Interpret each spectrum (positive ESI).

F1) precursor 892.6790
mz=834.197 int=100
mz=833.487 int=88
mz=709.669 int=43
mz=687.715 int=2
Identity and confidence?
The ion is C50H96NNaO8P+. A better scan would help confirm this. Much of the strong signal is not assigned to this ion. Retention 24.3 min.

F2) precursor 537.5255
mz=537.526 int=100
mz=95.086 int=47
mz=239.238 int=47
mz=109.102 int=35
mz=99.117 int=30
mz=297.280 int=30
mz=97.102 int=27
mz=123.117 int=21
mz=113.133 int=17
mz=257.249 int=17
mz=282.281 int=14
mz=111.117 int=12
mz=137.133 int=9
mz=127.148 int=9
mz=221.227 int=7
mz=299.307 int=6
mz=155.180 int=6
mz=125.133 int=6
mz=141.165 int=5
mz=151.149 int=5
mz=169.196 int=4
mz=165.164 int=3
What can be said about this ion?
Candidate ion formulas, none certain: C35H69O3+ (92% of fragment height). If right, neutral C35H68O3, [M+H]+. Assuming C35H69O3+: fragment formulas: 297.280 C19H37O2+, 257.249 C16H33O2+, 239.238 C16H31O+, 221.227 C16H29+, 169.196 C12H25+, 165.164 C12H21+, 155.180 C11H23+, 151.149 C11H19+, 141.165 C10H21+, 137.133 C10H17+, 127.148 C9H19+, 125.133 C9H17+, 123.117 C9H15+, 113.133 C8H17+, 111.117 C8H15+, 109.102 C8H13+, 99.117 C7H15+, 97.102 C7H13+, 95.086 C7H11+. Retention 24.4 min.

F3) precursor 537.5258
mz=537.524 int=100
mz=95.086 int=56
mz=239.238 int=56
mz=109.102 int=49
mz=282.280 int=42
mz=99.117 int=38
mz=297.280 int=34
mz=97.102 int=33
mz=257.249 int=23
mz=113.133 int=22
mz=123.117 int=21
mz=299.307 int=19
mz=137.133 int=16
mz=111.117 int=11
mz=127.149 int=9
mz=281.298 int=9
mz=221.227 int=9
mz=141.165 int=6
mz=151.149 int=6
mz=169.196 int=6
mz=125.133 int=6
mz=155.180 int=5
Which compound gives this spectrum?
Candidate ion formulas, none certain: C35H69O3+ (77% of fragment height). If right, neutral C35H68O3, [M+H]+. Assuming C35H69O3+: fragments: 297.280 C19H37O2+, 257.249 C16H33O2+, 239.238 C16H31O+, 221.227 C16H29+, 169.196 C12H25+, 155.180 C11H23+, 151.149 C11H19+, 141.165 C10H21+, 137.133 C10H17+, 127.149 C9H19+, 125.133 C9H17+, 123.117 C9H15+, 113.133 C8H17+, 111.117 C8H15+, 109.102 C8H13+, 99.117 C7H15+, 97.102 C7H13+, 95.086 C7H11+. Retention 24.5 min.

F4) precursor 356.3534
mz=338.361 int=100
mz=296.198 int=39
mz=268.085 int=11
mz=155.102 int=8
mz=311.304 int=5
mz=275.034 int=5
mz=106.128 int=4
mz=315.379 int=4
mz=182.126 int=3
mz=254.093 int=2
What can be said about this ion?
Tentative composition C22H46NO2+. Much of the strong signal is not assigned to this ion. Retention 24.5 min.

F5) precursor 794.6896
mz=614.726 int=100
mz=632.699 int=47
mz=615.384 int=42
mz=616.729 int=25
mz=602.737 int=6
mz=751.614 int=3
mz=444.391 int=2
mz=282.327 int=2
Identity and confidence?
The ion is C48H92NO7+. A better scan would help confirm this. Much of the strong signal is not assigned to this ion. Retention 24.6 min.

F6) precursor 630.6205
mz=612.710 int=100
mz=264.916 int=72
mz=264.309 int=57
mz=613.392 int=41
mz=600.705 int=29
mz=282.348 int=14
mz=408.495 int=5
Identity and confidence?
The ion is C42H80NO2+. A better scan would help confirm this. Much of the strong signal is not assigned to this ion. Retention 24.6 min.

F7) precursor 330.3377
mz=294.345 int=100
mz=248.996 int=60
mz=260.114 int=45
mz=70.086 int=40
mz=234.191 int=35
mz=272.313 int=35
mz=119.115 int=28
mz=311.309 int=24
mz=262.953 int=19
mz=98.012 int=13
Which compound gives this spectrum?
Tentative composition C20H44NO2+. Much of the strong signal is not assigned to this ion. Retention 24.6 min.

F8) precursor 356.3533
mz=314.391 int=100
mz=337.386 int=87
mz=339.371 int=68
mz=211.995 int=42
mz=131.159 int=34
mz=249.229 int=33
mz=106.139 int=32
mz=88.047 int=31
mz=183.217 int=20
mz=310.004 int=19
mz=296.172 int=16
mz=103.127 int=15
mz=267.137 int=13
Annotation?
Tentative composition C22H46NO2+. Much of the strong signal is not assigned to this ion. Retention 24.7 min.

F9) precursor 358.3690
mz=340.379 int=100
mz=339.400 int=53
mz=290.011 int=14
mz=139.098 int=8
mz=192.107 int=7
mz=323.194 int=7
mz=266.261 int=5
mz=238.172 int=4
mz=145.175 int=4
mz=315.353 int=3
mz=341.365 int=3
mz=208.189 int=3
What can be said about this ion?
Tentative composition C22H48NO2+. Retention 24.7 min.

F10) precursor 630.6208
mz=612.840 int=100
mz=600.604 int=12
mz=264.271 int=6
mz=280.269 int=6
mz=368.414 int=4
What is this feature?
The ion is C42H80NO2+. A better scan would help confirm this. Much of the strong signal is not assigned to this ion. Retention 24.8 min.

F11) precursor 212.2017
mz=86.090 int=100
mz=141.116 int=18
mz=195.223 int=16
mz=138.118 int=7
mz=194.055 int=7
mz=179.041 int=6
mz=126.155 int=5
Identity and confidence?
Tentative composition C13H26NO+. A better scan would help confirm this. Much of the strong signal is not assigned to this ion. Retention 24.8 min.

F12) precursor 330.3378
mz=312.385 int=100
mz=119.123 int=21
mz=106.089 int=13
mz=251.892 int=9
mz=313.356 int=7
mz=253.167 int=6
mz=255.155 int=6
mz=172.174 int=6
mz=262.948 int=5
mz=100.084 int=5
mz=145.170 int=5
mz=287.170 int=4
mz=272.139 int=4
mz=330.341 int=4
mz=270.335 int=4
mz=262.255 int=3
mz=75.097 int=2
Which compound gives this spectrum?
The ion is C20H44NO2+. A better scan would help confirm this. Much of the strong signal is not assigned to this ion. Retention 24.8 min.

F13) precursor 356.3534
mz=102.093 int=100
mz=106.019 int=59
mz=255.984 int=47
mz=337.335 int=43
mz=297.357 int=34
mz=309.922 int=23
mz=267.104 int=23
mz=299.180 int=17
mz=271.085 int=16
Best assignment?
Ion C22H46NO2+, likely [M+H]+ of C22H45NO2; structure open. Retention 24.8 min.

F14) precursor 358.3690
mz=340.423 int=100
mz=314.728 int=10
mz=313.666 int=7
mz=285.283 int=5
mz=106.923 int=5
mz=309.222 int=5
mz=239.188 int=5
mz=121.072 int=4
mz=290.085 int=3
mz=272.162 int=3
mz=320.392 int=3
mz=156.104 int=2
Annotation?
Tentative composition C22H48NO2+. Retention 24.9 min.

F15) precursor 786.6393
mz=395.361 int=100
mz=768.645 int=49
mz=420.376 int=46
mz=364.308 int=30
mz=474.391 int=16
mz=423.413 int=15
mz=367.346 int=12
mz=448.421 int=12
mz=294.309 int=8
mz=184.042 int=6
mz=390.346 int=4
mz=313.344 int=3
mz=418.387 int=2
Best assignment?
Tentative composition C45H89NO7P+. Much of the strong signal is not assigned to this ion. Retention 24.9 min.

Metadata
Organism: Homo sapiens
MS platform: LTQ Orbitrap Velos
Run details: strain: HEK293T; time: 48 h; material: cells; treatment: viral protein NSP9 plasmid
Study: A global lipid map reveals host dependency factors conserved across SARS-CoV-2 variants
